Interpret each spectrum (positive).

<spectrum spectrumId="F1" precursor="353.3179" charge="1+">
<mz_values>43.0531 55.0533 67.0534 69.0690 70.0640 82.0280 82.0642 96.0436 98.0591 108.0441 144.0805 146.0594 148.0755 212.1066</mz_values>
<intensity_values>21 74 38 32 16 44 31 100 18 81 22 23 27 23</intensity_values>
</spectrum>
Likely formula C21H40N2O2 ([M+H]+, ion C21H41N2O2+). This scan alone may not settle the call. RT 5.4 min.
Peak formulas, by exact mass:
- 148.0755 C9H10NO+
- 144.0805 C10H10N+
- 108.0441 C6H6NO+
- 98.0591 C5H8NO+
- 96.0436 C5H6NO+
- 82.0642 C5H8N+
- 82.0280 C4H4NO+
- 70.0640 C4H8N+
- 69.0690 C5H9+
- 67.0534 C5H7+
- 55.0533 C4H7+
- 43.0531 C3H7+

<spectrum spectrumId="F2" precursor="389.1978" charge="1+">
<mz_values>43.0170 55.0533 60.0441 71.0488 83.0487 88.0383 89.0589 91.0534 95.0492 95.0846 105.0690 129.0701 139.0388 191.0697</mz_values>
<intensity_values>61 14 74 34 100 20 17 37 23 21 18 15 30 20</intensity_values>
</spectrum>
[M+H]+ of C22H28O6; best candidate, uncertain: 7-desmethylcitreoviridin, COc1cc(=O)oc(C=CC=CC=CC=CC2(C)OC(C)C(C)(O)C2O)c1C. RT 5.7 min.
Peak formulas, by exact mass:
- 191.0697 C11H11O3+
- 139.0388 C7H7O3+
- 129.0701 C10H9+
- 105.0690 C8H9+
- 95.0846 C7H11+
- 95.0492 C6H7O+
- 91.0534 C7H7+
- 83.0487 C5H7O+
- 71.0488 C4H7O+
- 55.0533 C4H7+
- 43.0170 C2H3O+
Candidates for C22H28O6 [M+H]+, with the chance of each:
- 7-desmethylcitreoviridin, COc1cc(=O)oc(C=CC=CC=CC=CC2(C)OC(C)C(C)(O)C2O)c1C 0.55
- COc1cc(=O)oc(C=CC=CC=CC(C)=CC2(C)OCC(C)(O)C2O)c1C 0.21
- none of these 0.24

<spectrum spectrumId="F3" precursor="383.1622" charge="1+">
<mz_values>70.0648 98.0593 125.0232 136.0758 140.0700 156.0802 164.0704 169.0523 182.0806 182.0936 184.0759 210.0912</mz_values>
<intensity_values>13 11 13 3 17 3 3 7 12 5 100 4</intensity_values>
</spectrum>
Tentative formulas, best first: C21H23N2O5+ 0.67. The first would be C21H22N2O5 as [M+H]+. If C21H23N2O5+: fragment formulas: 184.0759 C12H10NO+, 182.0806 C9H12NO3+, 140.0700 C7H10NO2+, 125.0232 C6H5O3+, 98.0593 C5H8NO+, 70.0648 C4H8N+. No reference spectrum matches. RT 5.8 min.

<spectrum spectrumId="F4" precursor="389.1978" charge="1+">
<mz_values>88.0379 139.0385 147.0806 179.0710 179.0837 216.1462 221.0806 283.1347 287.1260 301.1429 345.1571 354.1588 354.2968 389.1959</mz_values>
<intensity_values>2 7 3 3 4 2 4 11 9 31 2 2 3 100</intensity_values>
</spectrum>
Likely 7-desmethylcitreoviridin, COc1cc(=O)oc(C=CC=CC=CC=CC2(C)OC(C)C(C)(O)C2O)c1C (C22H28O6, [M+H]+). RT 5.8 min.
Peak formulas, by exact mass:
- 389.1959 precursor
- 301.1429 C18H21O4+ (loss of C4H8O2)
- 287.1260 C17H19O4+
- 221.0806 C12H13O4+
- 179.0837 C14H11+
- 179.0710 C10H11O3+
- 147.0806 C10H11O+
- 139.0385 C7H7O3+
Candidates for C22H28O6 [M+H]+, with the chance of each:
- 7-desmethylcitreoviridin, COc1cc(=O)oc(C=CC=CC=CC=CC2(C)OC(C)C(C)(O)C2O)c1C 0.82
- COc1cc(=O)oc(C=CC=CC=CC(C)=CC2(C)OCC(C)(O)C2O)c1C 0.03
- none of these 0.15

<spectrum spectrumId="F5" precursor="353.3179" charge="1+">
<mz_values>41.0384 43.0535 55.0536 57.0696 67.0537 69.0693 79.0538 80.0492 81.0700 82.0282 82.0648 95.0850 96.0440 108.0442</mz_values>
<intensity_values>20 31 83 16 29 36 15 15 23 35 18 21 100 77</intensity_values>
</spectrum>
Likely formula C21H40N2O2 ([M+H]+, ion C21H41N2O2+). This scan alone may not settle the call. RT 5.3 min.
Peak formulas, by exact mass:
- 108.0442 C6H6NO+
- 96.0440 C5H6NO+
- 95.0850 C7H11+
- 82.0648 C5H8N+
- 82.0282 C4H4NO+
- 81.0700 C6H9+
- 80.0492 C5H6N+
- 79.0538 C6H7+
- 69.0693 C5H9+
- 67.0537 C5H7+
- 57.0696 C4H9+
- 55.0536 C4H7+
- 43.0535 C3H7+
- 41.0384 C3H5+

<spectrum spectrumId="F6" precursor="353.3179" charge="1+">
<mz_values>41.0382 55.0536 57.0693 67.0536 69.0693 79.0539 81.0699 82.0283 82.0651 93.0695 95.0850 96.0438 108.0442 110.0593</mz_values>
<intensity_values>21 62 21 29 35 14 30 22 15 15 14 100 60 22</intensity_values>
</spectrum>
Likely formula C21H40N2O2 ([M+H]+, ion C21H41N2O2+). This scan alone may not settle the call. RT 5.3 min.
Peak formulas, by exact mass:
- 110.0593 C6H8NO+
- 108.0442 C6H6NO+
- 96.0438 C5H6NO+
- 95.0850 C7H11+
- 93.0695 C7H9+
- 82.0651 C5H8N+
- 82.0283 C4H4NO+
- 81.0699 C6H9+
- 79.0539 C6H7+
- 69.0693 C5H9+
- 67.0536 C5H7+
- 57.0693 C4H9+
- 55.0536 C4H7+
- 41.0382 C3H5+

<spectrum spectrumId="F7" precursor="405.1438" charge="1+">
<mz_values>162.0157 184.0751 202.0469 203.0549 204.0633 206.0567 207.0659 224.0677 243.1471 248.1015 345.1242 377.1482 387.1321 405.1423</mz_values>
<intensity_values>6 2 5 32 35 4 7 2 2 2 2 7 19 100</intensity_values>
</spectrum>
Likely formula C21H22N2O5 ([M+Na]+, ion C21H22N2NaO5+). Another ion of the same compound would help confirm this. RT 5.8 min.
Peak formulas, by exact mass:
- 405.1423 precursor
- 387.1321 C21H20N2NaO4+ (loss of H2O)
- 377.1482 C20H22N2NaO4+ (loss of CO)
- 345.1242 C21H17N2O3+ (loss of H5NaO2)
- 224.0677 C12H11NNaO2+
- 207.0659 C11H11O4+
- 206.0567 C12H9NNaO+
- 204.0633 C9H11NNaO3+
- 203.0549 C9H10NNaO3+•
- 202.0469 C9H9NNaO3+
- 184.0751 C12H10NO+
- 162.0157 C6H5NNaO3+

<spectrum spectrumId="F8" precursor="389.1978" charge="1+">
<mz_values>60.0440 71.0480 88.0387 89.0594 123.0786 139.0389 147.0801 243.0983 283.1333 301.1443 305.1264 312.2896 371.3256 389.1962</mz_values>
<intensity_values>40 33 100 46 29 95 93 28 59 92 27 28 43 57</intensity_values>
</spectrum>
The ion is C22H29O6+. RT 5.8 min.
Peak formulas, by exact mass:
- 389.1962 precursor
- 301.1443 C18H21O4+ (loss of C4H8O2)
- 283.1333 C18H19O3+
- 147.0801 C10H11O+
- 139.0389 C7H7O3+
- 71.0480 C4H7O+

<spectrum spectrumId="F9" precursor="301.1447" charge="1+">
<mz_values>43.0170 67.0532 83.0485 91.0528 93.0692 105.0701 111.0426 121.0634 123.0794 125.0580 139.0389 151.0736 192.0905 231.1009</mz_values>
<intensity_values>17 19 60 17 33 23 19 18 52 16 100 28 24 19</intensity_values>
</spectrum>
Best ion formula, uncertain: C18H21O4+. Possibly formed in the source. RT 5.7 min.
Peak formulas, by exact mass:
- 231.1009 C14H15O3+ (loss of C4H6O)
- 139.0389 C7H7O3+
- 123.0794 C8H11O+
- 121.0634 C8H9O+
- 111.0426 C6H7O2+
- 105.0701 C8H9+
- 93.0692 C7H9+
- 91.0528 C7H7+
- 83.0485 C5H7O+
- 67.0532 C5H7+
- 43.0170 C2H3O+

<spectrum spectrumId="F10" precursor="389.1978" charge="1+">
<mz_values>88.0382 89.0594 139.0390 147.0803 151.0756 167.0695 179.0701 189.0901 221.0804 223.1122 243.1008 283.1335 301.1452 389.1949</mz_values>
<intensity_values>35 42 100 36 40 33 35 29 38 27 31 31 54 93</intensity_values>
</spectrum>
[M+H]+ of C22H28O6; a weak lead is 7-desmethylcitreoviridin, COc1cc(=O)oc(C=CC=CC=CC=CC2(C)OC(C)C(C)(O)C2O)c1C or something close to it. Class: Pyrans. RT 5.7 min.
Peak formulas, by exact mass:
- 389.1949 precursor
- 283.1335 C18H19O3+
- 243.1008 C15H15O3+
- 223.1122 C16H15O+
- 221.0804 C12H13O4+
- 189.0901 C12H13O2+
- 179.0701 C10H11O3+
- 167.0695 C9H11O3+
- 151.0756 C9H11O2+
- 147.0803 C10H11O+
- 139.0390 C7H7O3+
Candidates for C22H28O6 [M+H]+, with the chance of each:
- 7-desmethylcitreoviridin, COc1cc(=O)oc(C=CC=CC=CC=CC2(C)OC(C)C(C)(O)C2O)c1C 0.29
- COc1cc(=O)oc(C=CC=CC=CC(C)=CC2(C)OCC(C)(O)C2O)c1C 0.06
- none of these 0.65

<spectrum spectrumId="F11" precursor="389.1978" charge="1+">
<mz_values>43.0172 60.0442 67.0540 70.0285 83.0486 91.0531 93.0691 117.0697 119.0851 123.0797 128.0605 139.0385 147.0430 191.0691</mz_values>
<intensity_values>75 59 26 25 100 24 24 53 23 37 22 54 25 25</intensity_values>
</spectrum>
[M+H]+ of C22H28O6; probably 7-desmethylcitreoviridin, COc1cc(=O)oc(C=CC=CC=CC=CC2(C)OC(C)C(C)(O)C2O)c1C or a near isomer. RT 5.7 min.
Peak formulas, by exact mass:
- 191.0691 C11H11O3+
- 147.0430 C9H7O2+
- 139.0385 C7H7O3+
- 128.0605 C10H8+•
- 123.0797 C8H11O+
- 119.0851 C9H11+
- 117.0697 C9H9+
- 93.0691 C7H9+
- 91.0531 C7H7+
- 83.0486 C5H7O+
- 67.0540 C5H7+
- 43.0172 C2H3O+
Candidates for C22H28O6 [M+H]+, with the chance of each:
- 7-desmethylcitreoviridin, COc1cc(=O)oc(C=CC=CC=CC=CC2(C)OC(C)C(C)(O)C2O)c1C 0.46
- COc1cc(=O)oc(C=CC=CC=CC(C)=CC2(C)OCC(C)(O)C2O)c1C 0.19
- COc1cc(=O)oc(C=CC=CC=CC2CC3(C)OC(C)C(C)(O2)C3O)c1C (in silico) 0.03
- none of these 0.32

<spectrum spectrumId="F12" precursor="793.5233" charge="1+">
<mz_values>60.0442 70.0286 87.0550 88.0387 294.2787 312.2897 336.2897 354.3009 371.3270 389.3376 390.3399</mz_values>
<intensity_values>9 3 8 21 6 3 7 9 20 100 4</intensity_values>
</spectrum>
Small ions: 88.0387 C3H6NO2+, 87.0550 C3H7N2O+, 60.0442 C2H6NO+. No formula scored well. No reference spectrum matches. RT 5.2 min.

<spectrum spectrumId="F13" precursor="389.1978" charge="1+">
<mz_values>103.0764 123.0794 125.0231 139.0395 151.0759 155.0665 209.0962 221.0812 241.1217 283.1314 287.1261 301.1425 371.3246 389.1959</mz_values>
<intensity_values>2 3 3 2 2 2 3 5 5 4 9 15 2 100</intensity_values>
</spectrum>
Likely formula C22H28O6 ([M+H]+, ion C22H29O6+). RT 5.7 min.
Peak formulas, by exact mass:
- 389.1959 precursor
- 301.1425 C18H21O4+ (loss of C4H8O2)
- 287.1261 C17H19O4+
- 283.1314 C18H19O3+
- 241.1217 C16H17O2+
- 221.0812 C12H13O4+
- 209.0962 C15H13O+
- 151.0759 C9H11O2+
- 139.0395 C7H7O3+
- 125.0231 C6H5O3+
- 123.0794 C8H11O+
Candidates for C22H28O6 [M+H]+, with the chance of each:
- 7-desmethylcitreoviridin, COc1cc(=O)oc(C=CC=CC=CC=CC2(C)OC(C)C(C)(O)C2O)c1C 0.45
- none of these 0.55

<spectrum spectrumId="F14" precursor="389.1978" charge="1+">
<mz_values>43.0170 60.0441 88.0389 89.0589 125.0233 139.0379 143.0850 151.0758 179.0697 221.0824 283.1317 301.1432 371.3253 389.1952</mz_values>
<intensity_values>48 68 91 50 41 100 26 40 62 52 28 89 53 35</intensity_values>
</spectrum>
[M+H]+ of C22H28O6; best candidate, uncertain: 7-desmethylcitreoviridin, COc1cc(=O)oc(C=CC=CC=CC=CC2(C)OC(C)C(C)(O)C2O)c1C. RT 5.7 min.
Peak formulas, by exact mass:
- 389.1952 precursor
- 301.1432 C18H21O4+ (loss of C4H8O2)
- 283.1317 C18H19O3+
- 179.0697 C10H11O3+
- 151.0758 C9H11O2+
- 143.0850 C11H11+
- 139.0379 C7H7O3+
- 125.0233 C6H5O3+
- 43.0170 C2H3O+
Candidates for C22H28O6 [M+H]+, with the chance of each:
- 7-desmethylcitreoviridin, COc1cc(=O)oc(C=CC=CC=CC=CC2(C)OC(C)C(C)(O)C2O)c1C 0.55
- COc1cc(=O)oc(C=CC=CC=CC(C)=CC2(C)OCC(C)(O)C2O)c1C 0.14
- none of these 0.31

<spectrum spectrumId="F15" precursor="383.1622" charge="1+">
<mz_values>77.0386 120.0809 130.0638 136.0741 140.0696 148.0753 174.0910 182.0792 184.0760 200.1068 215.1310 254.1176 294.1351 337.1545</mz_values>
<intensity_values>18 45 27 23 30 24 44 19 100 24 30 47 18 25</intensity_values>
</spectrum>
Losses from the precursor: CH2O2 to 337.1545, C5H7NO3 to 254.1176. Small ions: 120.0809 C8H10N+, 77.0386 C6H5+. No formula scored well. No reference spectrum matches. RT 5.7 min.

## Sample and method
The study covers: Aspergillus parvulus, Aspergillus christenseniae, Talaromyces islandicus, Penicillium cf. griseofulvum
Mass spectrometer: 6545 Q-TOF LC/MS
Study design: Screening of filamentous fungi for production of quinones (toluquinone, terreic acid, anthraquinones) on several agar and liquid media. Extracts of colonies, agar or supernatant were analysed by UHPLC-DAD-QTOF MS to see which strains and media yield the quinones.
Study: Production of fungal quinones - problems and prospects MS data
